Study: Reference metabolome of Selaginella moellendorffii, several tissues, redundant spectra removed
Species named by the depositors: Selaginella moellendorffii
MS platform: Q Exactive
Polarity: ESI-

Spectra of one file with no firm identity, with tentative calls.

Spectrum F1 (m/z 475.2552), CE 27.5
above 30% of base peak	59.0138 [C2H3O2-]
5-30%	116.9282 / 415.2323 / 475.2531 [C23H39O10- (precursor)]
below 5%	71.0138 [C3H3O2-] / 85.0292 / 100.9334
Best ion formula, uncertain: C23H39O10-.

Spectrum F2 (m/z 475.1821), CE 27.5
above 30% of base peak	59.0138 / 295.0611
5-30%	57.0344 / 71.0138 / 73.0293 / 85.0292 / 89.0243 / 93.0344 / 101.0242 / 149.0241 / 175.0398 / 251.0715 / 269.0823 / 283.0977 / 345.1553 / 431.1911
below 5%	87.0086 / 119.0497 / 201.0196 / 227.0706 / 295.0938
Best ion formula, uncertain: C21H31O12-. Some main peaks are unassigned, so the spectrum may be mixed.

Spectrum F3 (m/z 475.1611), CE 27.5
above 30% of base peak	59.0138 [C2H3O2-] / 177.0553 [C10H9O3-] / 178.0271 [C9H6O4-•] / 193.0507 [C10H9O4-] / 295.0973 [C18H15O4-] / 475.1613 [C24H27O10- (precursor)]
5-30%	68.9981 [C3HO2-] / 71.0138 [C3H3O2-] / 89.0242 [C3H5O3-] / 101.0241 [C4H5O3-] / 108.0214 / 123.0450 [C7H7O2-] / 150.0322 [C8H6O3-•] / 161.0240 [C9H5O3-] / 163.0399 [C9H7O3-] / 179.0348 [C9H7O4-] / 181.0506 [C9H9O4-] / 221.0815 [C12H13O4-] / 235.0758 / 251.1111 / 266.0791 [C13H14O6-•] / 269.1183 [C17H17O3-] / 277.0868 [C18H13O3-] / 281.1028 [C14H17O6-] / 375.1094 [C19H19O8-] / 431.1710 [C23H27O8- (loss of CO2)]
below 5%	116.9283 / 223.0769 [C15H11O2-]
Ion C24H27O10-, likely [M-H]- of C24H28O10; structure open.

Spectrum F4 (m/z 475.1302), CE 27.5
above 30% of base peak	115.0035 [C4H3O4-] / 133.0141 [C4H5O5-]
5-30%	71.0137 [C3H3O2-] / 133.0503 [C5H9O4-]
below 5%	72.9931 / 89.0242 [C3H5O3-] / 101.0243 / 132.0300 / 377.0850
Best ion formula, uncertain: C16H27O16-.

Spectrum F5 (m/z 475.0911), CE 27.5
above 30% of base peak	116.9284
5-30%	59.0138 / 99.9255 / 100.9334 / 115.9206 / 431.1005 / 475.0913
Likely inorganic or metal-containing ion.

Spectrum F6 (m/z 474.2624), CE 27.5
above 30% of base peak	78.9589 [O3P-] / 171.0062 [C3H8O6P-] / 474.2632 [C23H41NO7P- (precursor)]
5-30%	152.9959 [C3H6O5P-]
below 5%	244.9382
[M-H]- of C23H42NO7P; a weak lead is GP-NAE 18:3, CCC=CCC=CCC=CCCCCCCCC(=O)NCCOP(=O)(O)OCC(O)CO or something close to it. Likely class: Glycerophospholipids.
Ranked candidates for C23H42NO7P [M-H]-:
  57% GP-NAE 18:3, CCC=CCC=CCC=CCCCCCCCC(=O)NCCOP(=O)(O)OCC(O)CO
  6% CCC=CCC=CCC=CCCCCCCCC(=O)C(CN)OP(=O)(O)OCC(O)CO
  37% none of these

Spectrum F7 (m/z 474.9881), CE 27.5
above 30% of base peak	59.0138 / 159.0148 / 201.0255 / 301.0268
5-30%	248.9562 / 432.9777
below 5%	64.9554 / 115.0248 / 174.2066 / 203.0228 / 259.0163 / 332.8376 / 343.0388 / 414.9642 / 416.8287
Neutral losses: C2H2O to 432.9777. Fragments with one fitting formula: 59.0138 C2H3O2-. Formula: undetermined. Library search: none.

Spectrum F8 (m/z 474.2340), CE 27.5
above 30% of base peak	59.0138 [C2H3O2-] / 115.0763 [C6H11O2-] / 474.2350 [C22H36NO10- (precursor)]
5-30%	71.0137 [C3H3O2-] / 73.0293 [C3H5O2-] / 85.0294 [C4H5O2-] / 89.0245 [C3H5O3-] / 99.0086 [C4H3O3-] / 101.0244 [C4H5O3-] / 111.0451 [C6H7O2-] / 113.0245 [C5H5O3-] / 119.0349 [C4H7O4-] / 158.1183 [C8H16NO2-] / 376.1614 [C16H26NO9- (loss of C6H10O)]
below 5%	83.0136 [C4H3O2-] / 95.0137 / 104.0730 / 116.9281 / 117.9282 / 152.1082 [C9H14NO-] / 158.1064 / 189.0025 / 196.0965 / 358.1515 [C16H24NO8-] / 366.2064 / 452.0676
Ion C22H36NO10-, likely [M-H]- of C22H37NO10; structure open.

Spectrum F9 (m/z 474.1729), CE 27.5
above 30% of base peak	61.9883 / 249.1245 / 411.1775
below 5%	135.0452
Tentative formulas, best first: C19H28N3O11-, score 0.49. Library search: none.

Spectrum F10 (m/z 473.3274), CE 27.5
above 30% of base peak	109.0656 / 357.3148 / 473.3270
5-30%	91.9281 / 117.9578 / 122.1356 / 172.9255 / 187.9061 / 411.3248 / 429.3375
Neutral losses: CO2 to 429.3375. Fragments with one fitting formula: 109.0656 C7H9O-. Formula: undetermined. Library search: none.

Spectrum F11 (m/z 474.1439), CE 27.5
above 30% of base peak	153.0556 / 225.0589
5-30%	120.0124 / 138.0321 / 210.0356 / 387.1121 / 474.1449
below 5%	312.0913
Tentative formulas, best first: C20H28NO10S-, score 0.89. The first would be C20H29NO10S as [M-H]-. Under C20H28NO10S-: fragment formulas: 387.1121 C17H23O8S-, 312.0913 C14H18NO5S-, 225.0589 C11H13O3S-, 153.0556 C8H9O3-, 120.0124 C3H6NO2S-. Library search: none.

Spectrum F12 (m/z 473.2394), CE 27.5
above 30% of base peak	59.0138 [C2H3O2-]
5-30%	130.0868 / 268.0371
below 5%	71.0138 / 101.0241
Best ion formula, uncertain: C23H37O10-.

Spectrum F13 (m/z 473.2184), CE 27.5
above 30% of base peak	59.0138 [C2H3O2-]
5-30%	88.9288 / 180.2145 / 265.1449 [C15H21O4-] / 363.9156 / 376.9055
below 5%	55.0300
Best ion formula, uncertain: C26H33O8-.
Ranked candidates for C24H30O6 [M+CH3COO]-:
  14% CC(=O)OCC(=O)C1(O)C(C)CC2C3CCC4=CC(=O)C=CC4(C)C3C(=O)CC21C
  86% none of these

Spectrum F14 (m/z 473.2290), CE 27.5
above 30% of base peak	127.0511 [C5H7N2O2-] / 249.1244 [C13H17N2O3-] / 269.0819 [C16H13O4-] / 473.2292 [C25H33N2O7- (precursor)]
5-30%	59.0138 [C2H3O2-] / 109.0405 [C5H5N2O-] / 128.0356 [C5H6NO3-] / 231.1137 [C13H15N2O2-]
below 5%	57.0343 / 71.0137 / 84.0451 / 99.0561 / 163.0762 / 227.0700 / 253.0493
Best ion formula, uncertain: C25H33N2O7-.

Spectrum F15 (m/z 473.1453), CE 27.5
above 30% of base peak	59.0138 [C2H3O2-] / 269.0818 [C16H13O4-]
5-30%	178.0275 / 193.0504 [C10H9O4-] / 473.1425 [C24H25O10- (precursor)]
below 5%	116.9282 / 119.0500 / 123.0444 / 177.0548 / 227.0713 [C14H11O3-] / 457.2800
Ion C24H25O10-, likely [M-H]- of C24H26O10; structure open.

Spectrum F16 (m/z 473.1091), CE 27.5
above 30% of base peak	293.0457 [C17H9O5-]
5-30%	267.0660 [C16H11O4-]
below 5%	265.0515 / 473.1093 [C23H21O11- (precursor)]
The ion is C23H21O11-.
Ranked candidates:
  29% chafuroside A, O=c1cc(-c2ccc(O)cc2)oc2cc3c(c(O)c12)C1OC(CO)C(O)C(O)C1O3 as [M+CH3COO]-
  3% Vitexin 2''-acetate, CC(=O)OC1C(c2c(O)cc(O)c3c(=O)cc(-c4ccc(O)cc4)oc23)OC(CO)C(O)C1O as [M-H]-
  68% none of these

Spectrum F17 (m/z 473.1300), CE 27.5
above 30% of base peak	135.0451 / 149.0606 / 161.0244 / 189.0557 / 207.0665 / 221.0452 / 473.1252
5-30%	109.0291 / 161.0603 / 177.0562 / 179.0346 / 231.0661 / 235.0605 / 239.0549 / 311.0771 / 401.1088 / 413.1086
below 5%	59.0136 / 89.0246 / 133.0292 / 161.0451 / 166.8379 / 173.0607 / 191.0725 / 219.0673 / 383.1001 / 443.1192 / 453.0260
Neutral losses: C2H4O2 to 413.1086, C6H10O5 to 311.0771. Formula: undetermined. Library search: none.

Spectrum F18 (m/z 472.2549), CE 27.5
above 30% of base peak	130.0872 [C6H12NO2-] / 472.2557 [C23H38NO9- (precursor)]
5-30%	59.0137 [C2H3O2-]
Best ion formula, uncertain: C23H38NO9-.

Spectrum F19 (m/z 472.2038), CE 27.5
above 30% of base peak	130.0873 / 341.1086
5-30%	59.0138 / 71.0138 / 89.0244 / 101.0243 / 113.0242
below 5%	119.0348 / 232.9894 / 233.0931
Fragments with one fitting formula: 130.0873 C6H12NO2-, 113.0242 C5H5O3-, 101.0243 C4H5O3-, 89.0244 C3H5O3-, 71.0138 C3H3O2-, 59.0138 C2H3O2-. Possible markers: 89.0244 (lactate). Formula: undetermined. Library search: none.
